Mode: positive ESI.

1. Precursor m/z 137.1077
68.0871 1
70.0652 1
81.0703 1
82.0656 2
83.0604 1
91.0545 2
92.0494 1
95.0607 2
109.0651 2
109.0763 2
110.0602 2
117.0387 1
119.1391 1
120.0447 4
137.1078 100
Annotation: Ion C8H13N2+, likely [M+H]+ of C8H12N2; structure open. Estimated probability 0.89. Eluted at 39 s.
Peak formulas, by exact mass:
137.1078 = C8H13N2+ precursor
109.0763 = C6H9N2+ (C2H4 lost)
95.0607 = C5H7N2+ (C3H6 lost)
92.0494 = C6H6N+ (C2H7N lost)
91.0545 = C7H7+ (CH6N2 lost)
83.0604 = C4H7N2+ (C4H6 lost)
82.0656 = C5H8N+ (C3H5N lost)
81.0703 = C6H9+ (C2H4N2 lost)
70.0652 = C4H8N+ (C4H5N lost)
Ranked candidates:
Milameline, CON=CC1=CCCN(C)C1 as [M+H-H2O]+, p=0.12
2,3,4,6,7,8-hexahydrocinnoline, C1=C2CCNN=C2CCC1 as [M+H]+, p=0.08
4,5,6,7-tetrahydroindol-1-amine, Nn1ccc2c1CCCC2 as [M+H]+, p=0.05
not listed, p=0.75

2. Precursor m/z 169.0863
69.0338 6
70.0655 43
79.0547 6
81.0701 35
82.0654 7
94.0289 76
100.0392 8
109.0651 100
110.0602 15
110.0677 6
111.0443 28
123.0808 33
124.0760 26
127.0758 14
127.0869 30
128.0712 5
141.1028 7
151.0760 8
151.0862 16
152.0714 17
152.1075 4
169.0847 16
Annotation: Neutral losses: C2H2O to 127.0758, C2H4O2 to 109.0651. Low-mass fragments fit 151.0760 C9H11O2+, 127.0869 C6H11N2O+, 127.0758 C7H11O2+, 124.0760 C7H10NO+, 111.0443 C6H7O2+, 110.0602 C6H8NO+, 109.0651 C7H9O+, 100.0392 C4H6NO2+, 94.0289 C5H4NO+, 81.0701 C6H9+, 79.0547 C6H7+, 69.0338 C4H5O+. No formula scored well. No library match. Eluted at 39 s.

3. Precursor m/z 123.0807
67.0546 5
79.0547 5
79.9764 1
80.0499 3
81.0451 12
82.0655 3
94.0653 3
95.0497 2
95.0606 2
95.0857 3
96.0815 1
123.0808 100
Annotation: Ion C8H11O+, likely [M+H]+ of C8H10O; structure open. Eluted at 39 s.

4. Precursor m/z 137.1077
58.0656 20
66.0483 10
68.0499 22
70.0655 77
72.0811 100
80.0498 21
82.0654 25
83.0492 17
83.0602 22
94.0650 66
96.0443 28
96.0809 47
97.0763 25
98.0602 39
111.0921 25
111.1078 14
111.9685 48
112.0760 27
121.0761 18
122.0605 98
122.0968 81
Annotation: Best ion formula, uncertain: C8H13N2+. Estimated probability 0.80. Eluted at 39 s.
Peak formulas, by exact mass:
121.0761 = C7H9N2+ (CH4 lost)
111.0921 = C6H11N2+ (C2H2 lost)
97.0763 = C5H9N2+ (C3H4 lost)
96.0809 = C6H10N+ (C2H3N lost)
94.0650 = C6H8N+ (C2H5N lost)
83.0602 = C4H7N2+ (C4H6 lost)
82.0654 = C5H8N+ (C3H5N lost)
80.0498 = C5H6N+ (C3H7N lost)
72.0811 = C4H10N+ (C4H3N lost)
70.0655 = C4H8N+ (C4H5N lost)
68.0499 = C4H6N+ (C4H7N lost)
58.0656 = C3H8N+ (C5H5N lost)

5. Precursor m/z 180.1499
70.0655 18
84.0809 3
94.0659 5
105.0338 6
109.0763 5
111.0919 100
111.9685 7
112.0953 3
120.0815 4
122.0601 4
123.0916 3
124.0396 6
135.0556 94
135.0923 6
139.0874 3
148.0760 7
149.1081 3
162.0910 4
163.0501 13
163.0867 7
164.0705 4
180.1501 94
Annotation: Best ion formula, uncertain: C10H18N3+. Estimated probability 0.76. Eluted at 40 s.
Peak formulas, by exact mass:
180.1501 = C10H18N3+ precursor
135.0923 = C8H11N2+ (C2H7N lost)
120.0815 = C8H10N+ (C2H8N2 lost)
111.0919 = C6H11N2+ (C4H7N lost)
109.0763 = C6H9N2+ (C4H9N lost)
94.0659 = C6H8N+ (C4H10N2 lost)
70.0655 = C4H8N+

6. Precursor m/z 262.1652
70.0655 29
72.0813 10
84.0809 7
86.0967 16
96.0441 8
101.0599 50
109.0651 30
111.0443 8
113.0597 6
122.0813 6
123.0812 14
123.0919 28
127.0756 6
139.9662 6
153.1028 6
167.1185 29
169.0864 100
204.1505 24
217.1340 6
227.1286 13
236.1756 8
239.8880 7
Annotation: Best ion formula, uncertain: C12H24NO5+. Estimated probability 0.86. Eluted at 40 s.
Peak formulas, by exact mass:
227.1286 = C12H19O4+ (H2O + NH3 lost)
169.0864 = C9H13O3+ (C3H11NO2 lost)
127.0756 = C7H11O2+
113.0597 = C6H9O2+
111.0443 = C6H7O2+
109.0651 = C7H9O+
101.0599 = C5H9O2+

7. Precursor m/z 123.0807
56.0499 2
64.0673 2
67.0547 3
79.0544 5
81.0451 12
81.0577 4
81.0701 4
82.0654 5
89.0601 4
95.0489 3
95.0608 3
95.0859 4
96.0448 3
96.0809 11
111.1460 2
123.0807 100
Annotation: The ion is C8H11O+. This scan alone may not settle the call. Eluted at 40 s.

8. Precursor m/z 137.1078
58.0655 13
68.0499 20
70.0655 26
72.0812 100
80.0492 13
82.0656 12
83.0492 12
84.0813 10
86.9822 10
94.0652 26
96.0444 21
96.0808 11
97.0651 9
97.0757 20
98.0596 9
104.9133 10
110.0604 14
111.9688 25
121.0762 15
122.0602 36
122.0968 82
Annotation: Best ion formula, uncertain: C8H13N2+. Estimated probability 0.80. Eluted at 40 s.
Peak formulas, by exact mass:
121.0762 = C7H9N2+ (CH4 lost)
97.0757 = C5H9N2+ (C3H4 lost)
96.0808 = C6H10N+ (C2H3N lost)
94.0652 = C6H8N+ (C2H5N lost)
84.0813 = C5H10N+ (C3H3N lost)
82.0656 = C5H8N+ (C3H5N lost)
80.0492 = C5H6N+ (C3H7N lost)
72.0812 = C4H10N+ (C4H3N lost)
70.0655 = C4H8N+ (C4H5N lost)
68.0499 = C4H6N+ (C4H7N lost)
58.0655 = C3H8N+ (C5H5N lost)

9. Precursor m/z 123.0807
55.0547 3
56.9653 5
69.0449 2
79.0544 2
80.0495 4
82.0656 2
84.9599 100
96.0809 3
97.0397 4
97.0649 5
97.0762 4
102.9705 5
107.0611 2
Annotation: The ion is C8H11O+. This scan alone may not settle the call. Much of the strong signal is not assigned to this ion. Eluted at 40 s.

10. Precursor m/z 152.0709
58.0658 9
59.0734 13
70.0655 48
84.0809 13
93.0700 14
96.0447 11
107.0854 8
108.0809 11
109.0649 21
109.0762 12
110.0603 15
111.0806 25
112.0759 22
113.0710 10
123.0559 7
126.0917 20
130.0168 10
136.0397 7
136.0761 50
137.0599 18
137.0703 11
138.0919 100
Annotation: Best ion formula, uncertain: C8H10NO2+. Eluted at 40 s.

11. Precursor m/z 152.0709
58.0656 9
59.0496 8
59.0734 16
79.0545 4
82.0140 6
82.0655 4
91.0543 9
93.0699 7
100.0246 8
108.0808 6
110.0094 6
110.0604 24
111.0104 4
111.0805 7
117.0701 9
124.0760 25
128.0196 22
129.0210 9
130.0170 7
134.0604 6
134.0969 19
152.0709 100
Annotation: The ion is C8H10NO2+. Eluted at 41 s.

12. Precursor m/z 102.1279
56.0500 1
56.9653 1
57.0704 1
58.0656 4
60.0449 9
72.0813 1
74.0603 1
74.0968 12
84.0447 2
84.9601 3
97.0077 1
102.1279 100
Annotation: Best ion formula, uncertain: C6H16N+. Estimated probability 0.66. Eluted at 42 s.
Peak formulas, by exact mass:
102.1279 = C6H16N+ precursor
74.0968 = C4H12N+ (C2H4 lost)
72.0813 = C4H10N+ (C2H6 lost)
58.0656 = C3H8N+ (C3H8 lost)
57.0704 = C4H9+ (C2H7N lost)
Ranked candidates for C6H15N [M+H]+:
Triethylamine, CCN(CC)CC, p=0.39
not listed, p=0.61

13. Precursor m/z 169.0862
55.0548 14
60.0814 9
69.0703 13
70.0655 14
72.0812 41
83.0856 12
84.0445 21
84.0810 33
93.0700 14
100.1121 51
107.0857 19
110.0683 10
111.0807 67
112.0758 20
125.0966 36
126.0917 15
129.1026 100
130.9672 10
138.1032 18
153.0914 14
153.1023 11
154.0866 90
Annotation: Neutral losses: CO2 to 125.0966, C3H2O3 to 83.0856. Low-mass fragments fit 125.0966 C8H13O+, 112.0758 C6H10NO+, 111.0807 C7H11O+, 107.0857 C8H11+, 93.0700 C7H9+, 83.0856 C6H11+, 69.0703 C5H9+, 60.0814 C3H10N+, 55.0548 C4H7+. No formula scored well. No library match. Eluted at 42 s.

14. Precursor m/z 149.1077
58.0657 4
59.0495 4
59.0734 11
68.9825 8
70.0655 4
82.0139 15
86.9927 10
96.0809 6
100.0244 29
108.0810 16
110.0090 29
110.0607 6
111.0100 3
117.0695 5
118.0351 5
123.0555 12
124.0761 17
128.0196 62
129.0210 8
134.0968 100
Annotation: The ion is C9H13N2+. This scan alone may not settle the call. Much of the strong signal is not assigned to this ion. Eluted at 43 s.

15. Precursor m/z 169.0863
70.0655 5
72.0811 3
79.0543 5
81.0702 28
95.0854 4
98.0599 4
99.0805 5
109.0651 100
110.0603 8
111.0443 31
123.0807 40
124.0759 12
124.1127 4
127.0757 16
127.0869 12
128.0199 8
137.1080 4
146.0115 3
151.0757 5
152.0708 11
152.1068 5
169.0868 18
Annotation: Ion C9H13O3+, likely [M+H]+ of C9H12O3; structure open. Estimated probability 0.80. Eluted at 44 s.
Peak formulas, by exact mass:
169.0868 = C9H13O3+ precursor
151.0757 = C9H11O2+ (H2O lost)
127.0757 = C7H11O2+ (C2H2O lost)
111.0443 = C6H7O2+ (C3H6O lost)
109.0651 = C7H9O+ (C2H4O2 lost)
99.0805 = C6H11O+ (C3H2O2 lost)
95.0854 = C7H11+ (C2H2O3 lost)
81.0702 = C6H9+ (C3H4O3 lost)
79.0543 = C6H7+ (C3H6O3 lost)
Ranked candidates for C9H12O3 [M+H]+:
3-methyl-2-(3-oxobutyl)-2H-furan-5-one, CC(=O)CCC1OC(=O)C=C1C, p=0.08
3,5-dimethyl-5-(2-oxopropyl)furan-2-one, CC(=O)CC1(C)C=C(C)C(=O)O1, p=0.05
CC(=O)CCC1=C(C)COC1=O (in silico), p=0.04
not listed, p=0.83

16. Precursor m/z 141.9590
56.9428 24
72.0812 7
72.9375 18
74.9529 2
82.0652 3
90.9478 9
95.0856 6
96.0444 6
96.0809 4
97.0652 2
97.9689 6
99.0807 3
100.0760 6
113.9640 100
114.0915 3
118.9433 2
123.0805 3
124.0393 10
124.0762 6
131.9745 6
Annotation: Probably not a sample metabolite as such: iron adduct ion, FeC3H4NO2+. Estimated probability 0.97. Eluted at 46 s.

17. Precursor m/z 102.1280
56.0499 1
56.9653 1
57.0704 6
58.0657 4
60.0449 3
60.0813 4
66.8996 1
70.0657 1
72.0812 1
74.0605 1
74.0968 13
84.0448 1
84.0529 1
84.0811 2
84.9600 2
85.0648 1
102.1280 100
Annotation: [M+H]+ of C6H15N; best candidate, uncertain: Triethylamine, CCN(CC)CC. Class: Organonitrogen compounds. Estimated probability 0.67. Eluted at 48 s.
Peak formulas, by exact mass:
102.1280 = C6H16N+ precursor
74.0968 = C4H12N+ (C2H4 lost)
72.0812 = C4H10N+ (C2H6 lost)
60.0813 = C3H10N+ (C3H6 lost)
58.0657 = C3H8N+ (C3H8 lost)
57.0704 = C4H9+ (C2H7N lost)
Ranked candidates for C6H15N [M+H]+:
Triethylamine, CCN(CC)CC, p=0.67
N,N-dimethylbutylamine, CCCCN(C)C, p=0.03
not listed, p=0.30

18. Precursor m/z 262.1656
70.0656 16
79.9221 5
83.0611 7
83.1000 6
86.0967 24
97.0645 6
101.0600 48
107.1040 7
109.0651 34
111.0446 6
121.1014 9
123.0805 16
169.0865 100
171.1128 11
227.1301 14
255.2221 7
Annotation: Best ion formula, uncertain: C12H24NO5+. Estimated probability 0.86. Eluted at 48 s.
Peak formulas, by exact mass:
169.0865 = C9H13O3+ (C3H11NO2 lost)
121.1014 = C9H13+
111.0446 = C6H7O2+
109.0651 = C7H9O+
101.0600 = C5H9O2+
97.0645 = C6H9O+

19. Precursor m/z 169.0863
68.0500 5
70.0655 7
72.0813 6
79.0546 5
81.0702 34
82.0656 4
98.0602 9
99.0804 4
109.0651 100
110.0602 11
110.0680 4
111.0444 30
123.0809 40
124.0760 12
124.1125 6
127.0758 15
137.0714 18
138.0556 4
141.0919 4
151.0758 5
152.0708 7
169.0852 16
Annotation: Ion C9H13O3+, likely [M+H]+ of C9H12O3; structure open. Estimated probability 0.80. Eluted at 50 s.
Peak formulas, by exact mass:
169.0852 = C9H13O3+ precursor
151.0758 = C9H11O2+ (H2O lost)
127.0758 = C7H11O2+ (C2H2O lost)
111.0444 = C6H7O2+ (C3H6O lost)
109.0651 = C7H9O+ (C2H4O2 lost)
99.0804 = C6H11O+ (C3H2O2 lost)
81.0702 = C6H9+ (C3H4O3 lost)
79.0546 = C6H7+ (C3H6O3 lost)
Ranked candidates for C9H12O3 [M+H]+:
3-methyl-2-(3-oxobutyl)-2H-furan-5-one, CC(=O)CCC1OC(=O)C=C1C, p=0.08
3,5-dimethyl-5-(2-oxopropyl)furan-2-one, CC(=O)CC1(C)C=C(C)C(=O)O1, p=0.05
CC(=O)CCC1=C(C)COC1=O (in silico), p=0.04
not listed, p=0.83

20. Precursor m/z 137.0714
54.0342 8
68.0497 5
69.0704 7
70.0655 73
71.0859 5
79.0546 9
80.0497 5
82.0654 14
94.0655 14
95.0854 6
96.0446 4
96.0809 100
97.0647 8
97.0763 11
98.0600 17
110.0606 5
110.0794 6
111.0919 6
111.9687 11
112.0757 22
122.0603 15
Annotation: Best ion formula, uncertain: C7H9N2O+. Eluted at 50 s.

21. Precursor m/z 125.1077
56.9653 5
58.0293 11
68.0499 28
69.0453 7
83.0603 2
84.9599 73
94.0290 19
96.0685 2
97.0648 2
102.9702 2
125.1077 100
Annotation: Best ion formula, uncertain: C7H13N2+. This scan alone may not settle the call. Eluted at 50 s.

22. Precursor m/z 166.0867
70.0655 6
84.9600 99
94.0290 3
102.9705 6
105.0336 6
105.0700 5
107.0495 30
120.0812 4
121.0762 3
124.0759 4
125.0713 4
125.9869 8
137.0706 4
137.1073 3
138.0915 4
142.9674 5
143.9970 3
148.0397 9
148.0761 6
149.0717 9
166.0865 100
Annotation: The ion is C9H12NO2+. May be an in-source fragment. Eluted at 51 s.

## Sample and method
Source: Homo sapiens
MS platform: Q Exactive
Method: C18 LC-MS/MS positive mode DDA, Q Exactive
Material: tooth crown (enamel and dentin)
Treatment: peroxymonosulfate bleaching
Study: phase 3 300 human teeth samples
Tags: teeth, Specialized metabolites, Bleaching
